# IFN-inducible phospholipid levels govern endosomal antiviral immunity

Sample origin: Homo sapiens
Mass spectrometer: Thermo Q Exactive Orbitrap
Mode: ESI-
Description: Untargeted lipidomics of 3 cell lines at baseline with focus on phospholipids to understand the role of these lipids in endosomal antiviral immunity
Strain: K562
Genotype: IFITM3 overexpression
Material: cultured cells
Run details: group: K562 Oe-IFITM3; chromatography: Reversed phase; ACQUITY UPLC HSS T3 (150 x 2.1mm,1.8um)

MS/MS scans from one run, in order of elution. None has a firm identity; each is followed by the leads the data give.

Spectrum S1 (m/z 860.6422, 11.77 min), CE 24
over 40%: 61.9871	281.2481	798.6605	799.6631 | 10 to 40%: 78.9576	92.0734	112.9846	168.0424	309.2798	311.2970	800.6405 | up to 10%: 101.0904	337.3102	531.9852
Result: Composition C47H91NO10P-; not identified further.

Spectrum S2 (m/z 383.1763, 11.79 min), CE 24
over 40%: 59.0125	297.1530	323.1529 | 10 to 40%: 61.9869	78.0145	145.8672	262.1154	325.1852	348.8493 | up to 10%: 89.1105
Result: Tentative formulas, best first: C17H27N4O4S- 0.11. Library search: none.

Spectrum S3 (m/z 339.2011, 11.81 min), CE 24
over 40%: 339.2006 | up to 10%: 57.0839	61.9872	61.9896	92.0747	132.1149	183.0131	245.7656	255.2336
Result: Tentative composition C19H31O3S-.

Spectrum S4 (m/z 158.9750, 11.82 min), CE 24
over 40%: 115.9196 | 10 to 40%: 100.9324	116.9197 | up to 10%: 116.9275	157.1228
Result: Likely inorganic or metal-containing ion.

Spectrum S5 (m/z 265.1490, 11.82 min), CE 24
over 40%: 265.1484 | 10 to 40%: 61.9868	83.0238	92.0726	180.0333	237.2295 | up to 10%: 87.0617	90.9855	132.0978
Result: No formula scored well. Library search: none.

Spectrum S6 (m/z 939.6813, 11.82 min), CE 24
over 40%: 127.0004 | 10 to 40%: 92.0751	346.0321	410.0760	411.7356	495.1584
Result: Tentative composition C50H97N2NaO10P-. Another ion of the same compound would help confirm this.
Annotated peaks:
- 127.0004 C3H4NaO4-

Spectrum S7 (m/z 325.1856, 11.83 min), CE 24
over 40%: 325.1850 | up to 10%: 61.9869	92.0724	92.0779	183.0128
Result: Composition C18H29O3S-; not identified further. This scan alone may not settle the call.

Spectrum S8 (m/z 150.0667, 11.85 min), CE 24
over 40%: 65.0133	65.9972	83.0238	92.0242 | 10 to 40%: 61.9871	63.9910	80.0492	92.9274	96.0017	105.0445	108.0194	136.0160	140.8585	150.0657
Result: Mass differences fit C3H6 to 108.0194, CH3NO to 105.0445. Tentative formulas, best first: C7H8N3O- 0.59. If C7H8N3O-: fragments: 108.0194 C4H2N3O-, 92.0242 C4H2N3-, 83.0238 C3H3N2O-, 65.9972 C3NO-, 65.0133 C3HN2-. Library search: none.

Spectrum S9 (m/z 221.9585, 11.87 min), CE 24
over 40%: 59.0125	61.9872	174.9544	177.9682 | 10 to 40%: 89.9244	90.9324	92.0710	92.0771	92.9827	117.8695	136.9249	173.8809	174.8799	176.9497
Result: Likely inorganic or metal-containing ion.

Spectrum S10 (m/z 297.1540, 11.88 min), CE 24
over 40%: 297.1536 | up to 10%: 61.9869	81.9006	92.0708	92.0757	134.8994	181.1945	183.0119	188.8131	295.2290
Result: Composition C16H25O3S-; not identified further. This scan alone may not settle the call.

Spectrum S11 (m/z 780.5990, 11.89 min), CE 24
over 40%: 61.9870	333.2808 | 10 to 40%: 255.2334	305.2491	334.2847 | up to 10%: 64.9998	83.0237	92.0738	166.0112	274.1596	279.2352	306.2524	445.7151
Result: Tentative composition C45H83NO7P-. Another ion of the same compound would help confirm this.
Annotated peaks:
- 333.2808 C22H37O2-
- 305.2491 C20H33O2-
- 279.2352 C18H31O2-
- 255.2334 C16H31O2-

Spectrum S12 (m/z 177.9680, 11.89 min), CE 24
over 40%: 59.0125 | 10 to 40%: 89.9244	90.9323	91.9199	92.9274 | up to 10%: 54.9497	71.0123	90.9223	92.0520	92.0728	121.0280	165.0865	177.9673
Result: Likely inorganic or metal-containing ion.

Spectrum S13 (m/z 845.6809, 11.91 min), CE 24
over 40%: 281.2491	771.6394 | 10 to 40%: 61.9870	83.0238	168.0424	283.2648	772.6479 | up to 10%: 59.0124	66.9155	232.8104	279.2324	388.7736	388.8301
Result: No formula scored well. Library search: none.

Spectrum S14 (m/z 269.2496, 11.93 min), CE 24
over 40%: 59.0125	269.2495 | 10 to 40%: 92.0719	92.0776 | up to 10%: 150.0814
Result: Tentative composition C17H33O2-. The spectrum may be mixed.
Annotated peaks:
- 269.2495 C17H33O2- (precursor)
- 59.0125 C2H3O2-

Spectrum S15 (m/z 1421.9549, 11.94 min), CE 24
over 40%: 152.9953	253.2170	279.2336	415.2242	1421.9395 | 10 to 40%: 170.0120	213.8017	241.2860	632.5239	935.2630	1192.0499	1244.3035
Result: Tentative composition C79H139O17P2-.
Annotated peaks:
- 1421.9395 C79H139O17P2- (precursor)
- 1192.0499 C77H139O8-
- 279.2336 C18H31O2-
- 253.2170 C16H29O2-
- 152.9953 C3H6O5P-

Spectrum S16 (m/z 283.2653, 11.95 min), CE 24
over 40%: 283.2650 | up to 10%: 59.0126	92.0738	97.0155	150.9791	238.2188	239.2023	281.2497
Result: Composition C18H35O2-; not identified further. Possibly formed in the source.

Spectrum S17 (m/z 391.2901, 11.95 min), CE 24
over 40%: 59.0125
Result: Tentative formulas, best first: C21H43O4S- 0.25. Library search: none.

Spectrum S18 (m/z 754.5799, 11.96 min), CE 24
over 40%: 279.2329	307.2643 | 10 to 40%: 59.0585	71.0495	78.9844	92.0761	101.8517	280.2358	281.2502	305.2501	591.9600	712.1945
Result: Tentative composition C43H81NO7P-.
Annotated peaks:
- 307.2643 C20H35O2-
- 305.2501 C20H33O2-
- 281.2502 C18H33O2-
- 279.2329 C18H31O2-
- 71.0495 C4H7O-

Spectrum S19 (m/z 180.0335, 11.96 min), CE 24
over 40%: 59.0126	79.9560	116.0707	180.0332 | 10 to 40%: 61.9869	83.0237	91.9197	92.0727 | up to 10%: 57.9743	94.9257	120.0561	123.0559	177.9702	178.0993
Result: Tentative formulas, best first: C5H10NO4S- 0.69. If C5H10NO4S-: peaks explained: 116.0707 C5H10NO2-, 92.0727 C3H10NO2-, 59.0126 C2H3O2-. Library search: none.

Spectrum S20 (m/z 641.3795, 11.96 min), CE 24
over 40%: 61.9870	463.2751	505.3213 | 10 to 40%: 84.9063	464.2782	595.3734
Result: Mass differences fit CH2O2 to 595.3734. Tentative formulas, best first: C36H53N2O8- 0.16. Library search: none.

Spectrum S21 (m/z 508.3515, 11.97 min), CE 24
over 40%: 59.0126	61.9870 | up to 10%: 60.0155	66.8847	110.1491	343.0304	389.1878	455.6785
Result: Tentative formulas, best first: C25H50NO9- 0.30. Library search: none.

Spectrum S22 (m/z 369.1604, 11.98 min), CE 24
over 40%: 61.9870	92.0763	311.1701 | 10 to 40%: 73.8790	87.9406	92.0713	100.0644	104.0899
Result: Tentative formulas, best first: C21H22FN2O3- 0.15. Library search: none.

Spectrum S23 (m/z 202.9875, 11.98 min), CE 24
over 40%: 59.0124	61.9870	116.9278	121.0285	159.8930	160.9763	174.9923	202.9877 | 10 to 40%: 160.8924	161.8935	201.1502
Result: Mass differences fit CO to 174.9923, C2H2O to 160.9763. No formula scored well. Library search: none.

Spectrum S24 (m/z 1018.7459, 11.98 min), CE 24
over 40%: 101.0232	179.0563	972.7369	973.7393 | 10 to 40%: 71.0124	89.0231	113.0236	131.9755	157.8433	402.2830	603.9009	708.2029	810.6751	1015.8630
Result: Tentative composition C55H104NO15-. Another ion of the same compound would help confirm this.
Annotated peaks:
- 972.7369 C54H102NO13- loss of CH2O2
- 402.2830 C28H36NO-
- 179.0563 C6H11O6-
- 113.0236 C5H5O3-
- 101.0232 C4H5O3-
- 89.0231 C3H5O3-

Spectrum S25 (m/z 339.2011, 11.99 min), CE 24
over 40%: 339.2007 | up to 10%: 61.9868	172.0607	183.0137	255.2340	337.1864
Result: Tentative composition C19H31O3S-. This scan alone may not settle the call.

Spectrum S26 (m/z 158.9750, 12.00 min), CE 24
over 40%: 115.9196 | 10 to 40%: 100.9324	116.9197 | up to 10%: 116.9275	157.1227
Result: Likely inorganic or metal-containing ion.

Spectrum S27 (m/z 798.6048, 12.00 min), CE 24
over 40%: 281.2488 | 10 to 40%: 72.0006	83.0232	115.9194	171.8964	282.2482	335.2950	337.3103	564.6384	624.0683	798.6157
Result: Ion C45H85NO8P-, likely [M-H]- of C45H86NO8P; structure open.
Annotated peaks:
- 337.3103 C22H41O2-
- 335.2950 C22H39O2-
- 281.2488 C18H33O2-

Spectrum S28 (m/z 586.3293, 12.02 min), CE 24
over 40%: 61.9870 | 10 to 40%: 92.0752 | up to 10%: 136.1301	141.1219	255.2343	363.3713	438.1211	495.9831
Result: Tentative formulas, best first: C33H49NO6P- 0.23. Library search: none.

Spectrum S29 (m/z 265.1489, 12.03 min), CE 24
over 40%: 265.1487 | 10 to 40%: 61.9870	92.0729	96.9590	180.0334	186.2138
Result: Tentative composition C12H25O4S-.
